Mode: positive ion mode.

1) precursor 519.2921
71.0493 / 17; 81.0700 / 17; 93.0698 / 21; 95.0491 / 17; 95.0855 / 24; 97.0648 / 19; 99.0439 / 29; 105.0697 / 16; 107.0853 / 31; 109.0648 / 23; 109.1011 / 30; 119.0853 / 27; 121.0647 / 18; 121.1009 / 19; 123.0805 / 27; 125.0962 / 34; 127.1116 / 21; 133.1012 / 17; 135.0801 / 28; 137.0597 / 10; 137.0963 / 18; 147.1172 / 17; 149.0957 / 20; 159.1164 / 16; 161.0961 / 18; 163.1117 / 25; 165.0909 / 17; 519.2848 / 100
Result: By mass alone: 165.0909 C10H13O2+, 163.1117 C11H15O+, 159.1164 C12H15+, 149.0957 C10H13O+, 147.1172 C11H15+, 137.0963 C9H13O+, 137.0597 C8H9O2+, 133.1012 C10H13+, 127.1116 C8H15O+, 121.0647 C8H9O+, 119.0853 C9H11+, 109.1011 C8H13+, 109.0648 C7H9O+, 107.0853 C8H11+, 105.0697 C8H9+, 99.0439 C5H7O2+, 97.0648 C6H9O+, 95.0855 C7H11+, 95.0491 C6H7O+, 93.0698 C7H9+, 81.0700 C6H9+, 71.0493 C4H7O+. Tentative formulas, best first: C27H44NaO8+ 0.29. tR 279 s.

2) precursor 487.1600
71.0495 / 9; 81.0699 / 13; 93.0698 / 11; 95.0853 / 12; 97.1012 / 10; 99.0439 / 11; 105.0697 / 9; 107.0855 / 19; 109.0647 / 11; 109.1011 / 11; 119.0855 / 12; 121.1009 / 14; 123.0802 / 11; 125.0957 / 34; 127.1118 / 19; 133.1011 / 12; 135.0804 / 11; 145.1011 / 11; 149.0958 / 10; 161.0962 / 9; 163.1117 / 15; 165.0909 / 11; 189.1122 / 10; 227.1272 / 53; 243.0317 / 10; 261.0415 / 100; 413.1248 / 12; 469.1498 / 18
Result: Mass differences fit H2O to 469.1498. Tentative formulas, best first: C26H23N4O6+ 0.54. If right, neutral C26H22N4O6, [M+H]+. If C26H23N4O6+: fragment formulas: 469.1498 C26H21N4O5+, 413.1248 C23H17N4O4+, 165.0909 C10H13O2+, 163.1117 C11H15O+, 161.0962 C11H13O+, 149.0958 C10H13O+, 145.1011 C11H13+, 133.1011 C10H13+, 119.0855 C9H11+, 109.1011 C8H13+, 109.0647 C7H9O+, 107.0855 C8H11+, 105.0697 C8H9+, 99.0439 C5H7O2+, 97.1012 C7H13+, 95.0853 C7H11+, 93.0698 C7H9+, 81.0699 C6H9+, 71.0495 C4H7O+. tR 277 s.

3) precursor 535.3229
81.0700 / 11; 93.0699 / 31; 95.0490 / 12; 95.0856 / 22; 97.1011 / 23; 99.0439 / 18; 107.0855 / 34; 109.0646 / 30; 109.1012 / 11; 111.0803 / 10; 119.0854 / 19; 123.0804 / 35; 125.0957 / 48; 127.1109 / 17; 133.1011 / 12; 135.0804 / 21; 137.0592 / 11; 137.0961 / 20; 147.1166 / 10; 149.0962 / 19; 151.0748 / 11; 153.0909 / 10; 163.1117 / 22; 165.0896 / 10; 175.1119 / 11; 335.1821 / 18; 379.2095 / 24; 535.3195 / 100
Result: By mass alone: 163.1117 C11H15O+, 153.0909 C9H13O2+, 149.0962 C10H13O+, 147.1166 C11H15+, 137.0961 C9H13O+, 133.1011 C10H13+, 119.0854 C9H11+, 111.0803 C7H11O+, 109.1012 C8H13+, 109.0646 C7H9O+, 107.0855 C8H11+, 99.0439 C5H7O2+, 97.1011 C7H13+, 95.0856 C7H11+, 95.0490 C6H7O+, 93.0699 C7H9+, 81.0700 C6H9+. Tentative formulas, best first: C28H48NaO8+ 0.25. tR 282 s.

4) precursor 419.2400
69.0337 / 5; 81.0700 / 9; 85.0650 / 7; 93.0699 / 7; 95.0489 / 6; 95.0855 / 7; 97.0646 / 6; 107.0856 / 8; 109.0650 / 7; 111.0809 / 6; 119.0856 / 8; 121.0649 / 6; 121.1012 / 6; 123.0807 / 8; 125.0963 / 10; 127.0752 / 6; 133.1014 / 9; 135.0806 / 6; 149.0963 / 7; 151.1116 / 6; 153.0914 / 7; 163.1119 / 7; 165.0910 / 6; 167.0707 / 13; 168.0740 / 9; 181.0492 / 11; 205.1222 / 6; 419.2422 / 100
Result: Tentative composition C22H36NaO6+. A better scan would help confirm this. Estimated probability 0.77. tR 267 s.
Assigned peaks: 69.0337: C4H5O+; 81.0700: C6H9+; 85.0650: C5H9O+; 93.0699: C7H9+; 95.0489: C6H7O+; 95.0855: C7H11+; 97.0646: C6H9O+; 107.0856: C8H11+; 109.0650: C7H9O+; 111.0809: C7H11O+; 119.0856: C9H11+; 121.0649: C8H9O+; 127.0752: C7H11O2+; 133.1014: C10H13+; 149.0963: C10H13O+; 151.1116: C10H15O+; 153.0914: C9H13O2+; 163.1119: C11H15O+; 165.0910: C10H13O2+; 167.0707: C9H11O3+; 181.0492: C9H9O4+; 205.1222: C13H17O2+; 419.2422: precursor

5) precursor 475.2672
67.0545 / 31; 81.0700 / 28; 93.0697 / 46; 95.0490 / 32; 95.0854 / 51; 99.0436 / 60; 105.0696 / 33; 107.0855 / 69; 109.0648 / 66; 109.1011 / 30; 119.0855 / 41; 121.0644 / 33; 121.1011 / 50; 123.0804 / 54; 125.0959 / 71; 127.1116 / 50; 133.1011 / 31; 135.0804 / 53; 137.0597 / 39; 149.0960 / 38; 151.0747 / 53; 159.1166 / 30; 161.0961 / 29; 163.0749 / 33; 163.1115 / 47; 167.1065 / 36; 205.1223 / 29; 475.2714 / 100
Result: By mass alone: 163.1115 C11H15O+, 159.1166 C12H15+, 149.0960 C10H13O+, 137.0597 C8H9O2+, 133.1011 C10H13+, 127.1116 C8H15O+, 121.0644 C8H9O+, 119.0855 C9H11+, 109.1011 C8H13+, 109.0648 C7H9O+, 107.0855 C8H11+, 105.0696 C8H9+, 99.0436 C5H7O2+, 95.0854 C7H11+, 95.0490 C6H7O+, 93.0697 C7H9+, 81.0700 C6H9+, 67.0545 C5H7+. Tentative formulas, best first: C27H39O7+ 0.44. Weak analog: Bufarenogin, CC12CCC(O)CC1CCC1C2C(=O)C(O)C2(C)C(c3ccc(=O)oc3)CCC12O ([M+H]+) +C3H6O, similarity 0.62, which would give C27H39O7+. tR 270 s.

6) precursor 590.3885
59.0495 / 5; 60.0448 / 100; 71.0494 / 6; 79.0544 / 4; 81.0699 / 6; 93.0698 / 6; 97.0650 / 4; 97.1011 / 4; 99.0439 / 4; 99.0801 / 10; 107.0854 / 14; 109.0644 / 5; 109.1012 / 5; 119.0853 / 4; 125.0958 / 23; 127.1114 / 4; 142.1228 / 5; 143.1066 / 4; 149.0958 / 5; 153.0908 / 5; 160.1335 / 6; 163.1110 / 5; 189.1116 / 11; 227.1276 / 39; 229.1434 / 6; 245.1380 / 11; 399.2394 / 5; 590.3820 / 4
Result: Tentative formulas, best first: C30H56NO10+ 0.82. If C30H56NO10+: main product ions: 245.1380 C12H21O5+, 229.1434 C12H21O4+, 227.1276 C12H19O4+, 189.1116 C9H17O4+, 163.1110 C11H15O+, 160.1335 C8H18NO2+, 153.0908 C9H13O2+, 149.0958 C10H13O+, 119.0853 C9H11+, 109.1012 C8H13+, 109.0644 C7H9O+, 107.0854 C8H11+, 99.0801 C6H11O+, 93.0698 C7H9+, 81.0699 C6H9+, 79.0544 C6H7+, 71.0494 C4H7O+, 59.0495 C3H7O+. tR 274 s.

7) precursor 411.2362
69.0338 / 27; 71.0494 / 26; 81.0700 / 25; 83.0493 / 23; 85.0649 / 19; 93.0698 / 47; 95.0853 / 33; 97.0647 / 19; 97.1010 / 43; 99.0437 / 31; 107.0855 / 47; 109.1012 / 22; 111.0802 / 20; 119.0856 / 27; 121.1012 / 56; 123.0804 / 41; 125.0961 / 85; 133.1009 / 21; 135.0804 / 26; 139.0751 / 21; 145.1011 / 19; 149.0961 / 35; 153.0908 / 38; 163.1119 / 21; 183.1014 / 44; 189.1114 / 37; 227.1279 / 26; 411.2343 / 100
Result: Tentative formulas, best first: C22H35O7+ 0.79. If right, neutral C22H34O7, [M+H]+. If C22H35O7+: fragments: 227.1279 C12H19O4+, 189.1114 C9H17O4+, 183.1014 C10H15O3+, 163.1119 C11H15O+, 153.0908 C9H13O2+, 149.0961 C10H13O+, 145.1011 C11H13+, 139.0751 C8H11O2+, 133.1009 C10H13+, 119.0856 C9H11+, 111.0802 C7H11O+, 109.1012 C8H13+, 107.0855 C8H11+, 99.0437 C5H7O2+, 97.1010 C7H13+, 97.0647 C6H9O+, 95.0853 C7H11+, 93.0698 C7H9+, 85.0649 C5H9O+, 83.0493 C5H7O+, 81.0700 C6H9+, 71.0494 C4H7O+, 69.0338 C4H5O+. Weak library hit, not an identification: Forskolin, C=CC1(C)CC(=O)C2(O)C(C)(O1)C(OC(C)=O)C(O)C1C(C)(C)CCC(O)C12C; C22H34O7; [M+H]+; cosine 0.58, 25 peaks. tR 281 s.

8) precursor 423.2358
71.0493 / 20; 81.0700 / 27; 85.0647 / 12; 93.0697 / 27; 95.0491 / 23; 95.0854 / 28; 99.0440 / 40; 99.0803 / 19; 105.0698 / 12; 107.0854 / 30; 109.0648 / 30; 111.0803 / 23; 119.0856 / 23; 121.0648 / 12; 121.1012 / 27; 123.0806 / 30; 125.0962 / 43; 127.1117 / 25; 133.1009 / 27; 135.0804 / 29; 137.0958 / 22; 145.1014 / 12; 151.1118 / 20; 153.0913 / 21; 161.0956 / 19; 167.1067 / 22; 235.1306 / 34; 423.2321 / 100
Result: By mass alone: 167.1067 C10H15O2+, 161.0956 C11H13O+, 153.0913 C9H13O2+, 151.1118 C10H15O+, 145.1014 C11H13+, 137.0958 C9H13O+, 133.1009 C10H13+, 127.1117 C8H15O+, 121.0648 C8H9O+, 119.0856 C9H11+, 111.0803 C7H11O+, 109.0648 C7H9O+, 107.0854 C8H11+, 105.0698 C8H9+, 99.0803 C6H11O+, 99.0440 C5H7O2+, 95.0854 C7H11+, 95.0491 C6H7O+, 93.0697 C7H9+, 85.0647 C5H9O+, 81.0700 C6H9+, 71.0493 C4H7O+. tR 279 s.

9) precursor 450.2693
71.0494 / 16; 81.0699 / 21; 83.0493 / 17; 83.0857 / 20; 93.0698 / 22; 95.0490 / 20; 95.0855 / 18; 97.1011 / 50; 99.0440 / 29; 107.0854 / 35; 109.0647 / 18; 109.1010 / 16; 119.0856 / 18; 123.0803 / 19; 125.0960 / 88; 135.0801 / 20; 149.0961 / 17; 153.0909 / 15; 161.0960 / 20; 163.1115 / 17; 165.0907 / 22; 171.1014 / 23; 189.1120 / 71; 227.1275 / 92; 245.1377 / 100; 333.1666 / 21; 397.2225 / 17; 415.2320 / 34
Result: Tentative composition C21H40NO9+. tR 274 s.
Assigned peaks: 71.0494: C4H7O+; 81.0699: C6H9+; 83.0493: C5H7O+; 83.0857: C6H11+; 93.0698: C7H9+; 95.0490: C6H7O+; 95.0855: C7H11+; 97.1011: C7H13+; 99.0440: C5H7O2+; 107.0854: C8H11+; 109.0647: C7H9O+; 109.1010: C8H13+; 119.0856: C9H11+; 149.0961: C10H13O+; 153.0909: C9H13O2+; 161.0960: C11H13O+; 163.1115: C11H15O+; 165.0907: C10H13O2+; 171.1014: C9H15O3+; 189.1120: C9H17O4+; 227.1275: C12H19O4+; 245.1377: C12H21O5+; 397.2225: C21H33O7+; 415.2320: C21H35O8+

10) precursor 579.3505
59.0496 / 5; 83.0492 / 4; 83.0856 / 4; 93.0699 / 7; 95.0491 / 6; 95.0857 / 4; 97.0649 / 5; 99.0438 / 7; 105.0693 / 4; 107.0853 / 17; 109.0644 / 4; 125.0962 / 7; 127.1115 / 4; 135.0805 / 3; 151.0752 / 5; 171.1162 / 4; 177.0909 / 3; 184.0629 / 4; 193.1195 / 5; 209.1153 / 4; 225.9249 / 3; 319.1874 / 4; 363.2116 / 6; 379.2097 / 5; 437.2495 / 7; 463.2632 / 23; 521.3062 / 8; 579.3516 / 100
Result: By mass alone: 171.1162 C13H15+, 151.0752 C9H11O2+, 127.1115 C8H15O+, 109.0644 C7H9O+, 107.0853 C8H11+, 105.0693 C8H9+, 99.0438 C5H7O2+, 97.0649 C6H9O+, 95.0857 C7H11+, 95.0491 C6H7O+, 93.0699 C7H9+, 83.0856 C6H11+, 83.0492 C5H7O+, 59.0496 C3H7O+. tR 271 s.

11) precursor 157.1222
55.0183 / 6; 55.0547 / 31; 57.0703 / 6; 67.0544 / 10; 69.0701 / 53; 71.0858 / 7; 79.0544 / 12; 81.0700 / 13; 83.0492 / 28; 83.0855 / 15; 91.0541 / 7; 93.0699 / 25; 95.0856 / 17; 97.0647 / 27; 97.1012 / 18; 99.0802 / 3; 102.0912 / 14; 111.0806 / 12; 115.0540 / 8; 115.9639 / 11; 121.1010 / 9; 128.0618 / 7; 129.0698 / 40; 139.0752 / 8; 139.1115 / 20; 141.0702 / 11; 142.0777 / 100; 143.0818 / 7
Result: Likely formula C9H16O2 ([M+H]+, ion C9H17O2+). Estimated probability 0.80. tR 281 s.
Chance of each structure for C9H16O2 [M+H]+: 8% Delta-nonalactone, CCCCC1CCCC(=O)O1; 4% Allyl hexanoate, C=CCOC(=O)CCCCC; 88% none of these
Assigned peaks: 55.0183: C3H3O+; 55.0547: C4H7+; 57.0703: C4H9+; 67.0544: C5H7+; 69.0701: C5H9+; 71.0858: C5H11+; 79.0544: C6H7+; 81.0700: C6H9+; 83.0492: C5H7O+; 83.0855: C6H11+; 91.0541: C7H7+; 93.0699: C7H9+; 95.0856: C7H11+; 97.0647: C6H9O+; 97.1012: C7H13+; 111.0806: C7H11O+; 139.1115: C9H15O+

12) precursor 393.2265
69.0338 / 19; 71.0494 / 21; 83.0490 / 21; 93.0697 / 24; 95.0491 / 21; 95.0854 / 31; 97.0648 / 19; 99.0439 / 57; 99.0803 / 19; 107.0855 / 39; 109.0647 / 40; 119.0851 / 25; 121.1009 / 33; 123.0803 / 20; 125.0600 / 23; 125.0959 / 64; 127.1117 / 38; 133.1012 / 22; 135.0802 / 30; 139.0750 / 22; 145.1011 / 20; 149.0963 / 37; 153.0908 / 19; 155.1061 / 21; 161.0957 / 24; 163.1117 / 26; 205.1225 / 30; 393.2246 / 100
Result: The ion is C22H33O6+. A better scan would help confirm this. Estimated probability 0.94. tR 270 s.
Assigned peaks: 69.0338: C4H5O+; 71.0494: C4H7O+; 83.0490: C5H7O+; 93.0697: C7H9+; 95.0491: C6H7O+; 95.0854: C7H11+; 97.0648: C6H9O+; 99.0439: C5H7O2+; 99.0803: C6H11O+; 107.0855: C8H11+; 109.0647: C7H9O+; 119.0851: C9H11+; 125.0600: C7H9O2+; 127.1117: C8H15O+; 133.1012: C10H13+; 139.0750: C8H11O2+; 145.1011: C11H13+; 149.0963: C10H13O+; 153.0908: C9H13O2+; 155.1061: C9H15O2+; 161.0957: C11H13O+; 163.1117: C11H15O+; 205.1225: C13H17O2+; 393.2246: precursor

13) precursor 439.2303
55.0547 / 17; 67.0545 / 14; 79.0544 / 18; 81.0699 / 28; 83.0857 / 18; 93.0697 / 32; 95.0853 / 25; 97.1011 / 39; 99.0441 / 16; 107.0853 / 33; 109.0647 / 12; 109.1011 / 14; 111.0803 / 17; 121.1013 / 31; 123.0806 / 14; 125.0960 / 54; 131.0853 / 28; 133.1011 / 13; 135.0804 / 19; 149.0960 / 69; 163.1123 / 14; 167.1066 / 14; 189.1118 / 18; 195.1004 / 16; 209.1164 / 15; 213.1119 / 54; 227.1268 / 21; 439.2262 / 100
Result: By mass alone: 167.1066 C10H15O2+, 149.0960 C10H13O+, 133.1011 C10H13+, 131.0853 C10H11+, 111.0803 C7H11O+, 109.1011 C8H13+, 109.0647 C7H9O+, 107.0853 C8H11+, 99.0441 C5H7O2+, 97.1011 C7H13+, 95.0853 C7H11+, 93.0697 C7H9+, 83.0857 C6H11+, 81.0699 C6H9+, 79.0544 C6H7+, 67.0545 C5H7+. Tentative formulas, best first: C23H35O8+ 0.18. tR 282 s.

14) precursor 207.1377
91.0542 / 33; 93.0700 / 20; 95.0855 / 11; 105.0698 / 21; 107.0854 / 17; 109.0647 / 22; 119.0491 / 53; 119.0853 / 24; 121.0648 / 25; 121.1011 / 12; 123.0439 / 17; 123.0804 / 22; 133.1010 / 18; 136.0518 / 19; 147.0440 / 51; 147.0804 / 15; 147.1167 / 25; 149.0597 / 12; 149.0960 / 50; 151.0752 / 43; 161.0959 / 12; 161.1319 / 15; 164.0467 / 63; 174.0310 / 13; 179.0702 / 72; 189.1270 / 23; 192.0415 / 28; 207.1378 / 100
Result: The ion is C13H19O2+. Estimated probability 0.99. tR 281 s.
Assigned peaks: 91.0542: C7H7+; 93.0700: C7H9+; 95.0855: C7H11+; 105.0698: C8H9+; 107.0854: C8H11+; 109.0647: C7H9O+; 119.0491: C8H7O+; 119.0853: C9H11+; 121.0648: C8H9O+; 123.0439: C7H7O2+; 133.1010: C10H13+; 136.0518: C8H8O2+•; 147.0804: C10H11O+; 147.1167: C11H15+; 149.0597: C9H9O2+; 149.0960: C10H13O+; 151.0752: C9H11O2+; 161.0959: C11H13O+; 161.1319: C12H17+; 189.1270: C13H17O+; 207.1378: precursor

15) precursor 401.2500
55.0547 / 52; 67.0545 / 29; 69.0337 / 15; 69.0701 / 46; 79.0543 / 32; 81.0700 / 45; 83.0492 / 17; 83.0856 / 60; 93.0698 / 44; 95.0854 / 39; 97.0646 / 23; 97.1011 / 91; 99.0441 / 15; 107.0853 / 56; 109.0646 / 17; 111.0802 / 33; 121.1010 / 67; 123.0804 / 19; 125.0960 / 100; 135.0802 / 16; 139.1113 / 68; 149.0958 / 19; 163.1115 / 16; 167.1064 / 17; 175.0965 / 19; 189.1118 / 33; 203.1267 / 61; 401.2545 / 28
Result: By mass alone: 163.1115 C11H15O+, 149.0958 C10H13O+, 139.1113 C9H15O+, 111.0802 C7H11O+, 109.0646 C7H9O+, 107.0853 C8H11+, 99.0441 C5H7O2+, 97.1011 C7H13+, 97.0646 C6H9O+, 95.0854 C7H11+, 93.0698 C7H9+, 83.0856 C6H11+, 83.0492 C5H7O+, 81.0700 C6H9+, 79.0543 C6H7+, 69.0701 C5H9+, 69.0337 C4H5O+, 67.0545 C5H7+, 55.0547 C4H7+. Tentative formulas, best first: C19H38NaO7+ 0.24. tR 279 s.

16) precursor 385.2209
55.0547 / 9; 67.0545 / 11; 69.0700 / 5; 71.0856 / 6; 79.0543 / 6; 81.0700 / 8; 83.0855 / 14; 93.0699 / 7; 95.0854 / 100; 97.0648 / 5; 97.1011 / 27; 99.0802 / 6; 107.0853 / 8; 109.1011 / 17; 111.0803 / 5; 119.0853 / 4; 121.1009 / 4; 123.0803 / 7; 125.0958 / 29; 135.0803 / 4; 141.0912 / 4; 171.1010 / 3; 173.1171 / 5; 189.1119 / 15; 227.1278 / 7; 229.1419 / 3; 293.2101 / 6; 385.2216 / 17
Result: Likely formula C20H32O7 ([M+H]+, ion C20H33O7+). A better scan would help confirm this. Estimated probability 0.71. tR 269 s.
Assigned peaks: 55.0547: C4H7+; 67.0545: C5H7+; 69.0700: C5H9+; 71.0856: C5H11+; 79.0543: C6H7+; 81.0700: C6H9+; 83.0855: C6H11+; 93.0699: C7H9+; 95.0854: C7H11+; 97.0648: C6H9O+; 97.1011: C7H13+; 99.0802: C6H11O+; 107.0853: C8H11+; 109.1011: C8H13+; 111.0803: C7H11O+; 173.1171: C9H17O3+; 189.1119: C9H17O4+; 227.1278: C12H19O4+; 293.2101: C18H29O3+; 385.2216: precursor

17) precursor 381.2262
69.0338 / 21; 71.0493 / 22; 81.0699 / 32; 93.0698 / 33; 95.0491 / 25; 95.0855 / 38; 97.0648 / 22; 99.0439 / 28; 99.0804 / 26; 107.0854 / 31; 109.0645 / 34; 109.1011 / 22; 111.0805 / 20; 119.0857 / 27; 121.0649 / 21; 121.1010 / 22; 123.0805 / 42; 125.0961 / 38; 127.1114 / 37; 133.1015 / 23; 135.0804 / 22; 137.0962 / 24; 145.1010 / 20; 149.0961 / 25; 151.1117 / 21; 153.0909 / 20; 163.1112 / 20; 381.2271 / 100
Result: Tentative composition C21H33O6+. Estimated probability 0.64. tR 281 s.
Assigned peaks: 69.0338: C4H5O+; 71.0493: C4H7O+; 81.0699: C6H9+; 93.0698: C7H9+; 95.0491: C6H7O+; 95.0855: C7H11+; 97.0648: C6H9O+; 99.0439: C5H7O2+; 99.0804: C6H11O+; 107.0854: C8H11+; 109.0645: C7H9O+; 109.1011: C8H13+; 111.0805: C7H11O+; 119.0857: C9H11+; 121.0649: C8H9O+; 127.1114: C8H15O+; 133.1015: C10H13+; 137.0962: C9H13O+; 145.1010: C11H13+; 149.0961: C10H13O+; 151.1117: C10H15O+; 153.0909: C9H13O2+; 163.1112: C11H15O+; 381.2271: precursor

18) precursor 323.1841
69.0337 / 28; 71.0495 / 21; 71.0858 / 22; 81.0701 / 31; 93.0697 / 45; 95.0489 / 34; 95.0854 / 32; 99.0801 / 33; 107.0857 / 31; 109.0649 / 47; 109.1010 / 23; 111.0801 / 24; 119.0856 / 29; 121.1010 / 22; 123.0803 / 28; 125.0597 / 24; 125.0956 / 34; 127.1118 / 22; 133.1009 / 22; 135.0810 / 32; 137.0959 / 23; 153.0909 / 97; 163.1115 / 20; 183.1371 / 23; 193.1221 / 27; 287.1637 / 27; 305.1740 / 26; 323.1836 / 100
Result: Tentative composition C18H27O5+. A better scan would help confirm this. Estimated probability 0.77. tR 281 s.
Assigned peaks: 69.0337: C4H5O+; 71.0495: C4H7O+; 71.0858: C5H11+; 81.0701: C6H9+; 93.0697: C7H9+; 95.0489: C6H7O+; 95.0854: C7H11+; 99.0801: C6H11O+; 107.0857: C8H11+; 109.0649: C7H9O+; 109.1010: C8H13+; 111.0801: C7H11O+; 119.0856: C9H11+; 125.0597: C7H9O2+; 127.1118: C8H15O+; 133.1009: C10H13+; 137.0959: C9H13O+; 153.0909: C9H13O2+; 163.1115: C11H15O+; 183.1371: C11H19O2+; 193.1221: C12H17O2+; 287.1637: C18H23O3+; 305.1740: C18H25O4+; 323.1836: precursor

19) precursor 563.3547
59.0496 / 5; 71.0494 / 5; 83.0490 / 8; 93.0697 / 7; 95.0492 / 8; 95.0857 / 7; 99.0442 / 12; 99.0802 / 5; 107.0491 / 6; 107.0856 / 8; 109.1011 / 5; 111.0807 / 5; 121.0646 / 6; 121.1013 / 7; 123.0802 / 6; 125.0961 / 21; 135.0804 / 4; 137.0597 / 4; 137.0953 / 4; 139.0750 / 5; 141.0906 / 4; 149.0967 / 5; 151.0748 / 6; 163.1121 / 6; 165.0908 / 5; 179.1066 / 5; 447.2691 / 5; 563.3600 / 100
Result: By mass alone: 163.1121 C11H15O+, 141.0906 C8H13O2+, 137.0597 C8H9O2+, 121.0646 C8H9O+, 111.0807 C7H11O+, 109.1011 C8H13+, 107.0856 C8H11+, 107.0491 C7H7O+, 99.0802 C6H11O+, 99.0442 C5H7O2+, 95.0857 C7H11+, 95.0492 C6H7O+, 93.0697 C7H9+, 83.0490 C5H7O+, 71.0494 C4H7O+, 59.0496 C3H7O+. Tentative formulas, best first: C30H52NaO8+ 0.22. tR 276 s.

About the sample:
Species: Homo sapiens
Mass spectrometer: Q Exactive
Study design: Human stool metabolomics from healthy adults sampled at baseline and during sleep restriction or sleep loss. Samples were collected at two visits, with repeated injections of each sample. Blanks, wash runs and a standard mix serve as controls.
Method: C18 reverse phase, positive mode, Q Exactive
Treatment: sleep restriction/sleep loss
Material: stool
Extract: ethanol-water (9:1)
Time: visit 1
Study: ONR Primary - Stool
